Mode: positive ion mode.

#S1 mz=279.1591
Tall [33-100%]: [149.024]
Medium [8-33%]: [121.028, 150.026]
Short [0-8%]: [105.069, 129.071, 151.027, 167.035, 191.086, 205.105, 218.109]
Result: Tentatively Dibutyl phthalate, CCCCOC(=O)c1ccccc1C(=O)OCCCC or a related isomer (C16H22O4, [M+H]+). RT = 7.0 min.
Possible structures for C16H22O4 [M+H]+ (probability): Dibutyl phthalate, CCCCOC(=O)c1ccccc1C(=O)OCCCC: 52%; Diisobutyl phthalate, CC(C)COC(=O)c1ccccc1C(=O)OCC(C)C: 15%; MEHP, CCCCC(CC)COC(=O)c1ccccc1C(=O)O: 3%; none of these: 30%

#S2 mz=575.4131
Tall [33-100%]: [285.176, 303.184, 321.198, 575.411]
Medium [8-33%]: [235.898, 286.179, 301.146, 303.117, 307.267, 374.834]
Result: No confident match or formula. RT = 7.7 min

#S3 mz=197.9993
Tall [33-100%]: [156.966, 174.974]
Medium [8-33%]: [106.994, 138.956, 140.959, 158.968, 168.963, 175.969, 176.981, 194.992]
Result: Likely inorganic or metal-containing ion. A better scan would help confirm this. RT = 3.1 min

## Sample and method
Acquired on: maXis
Sample: method: C18 reverse phase, positive ESI LC-MS/MS; run type: blank
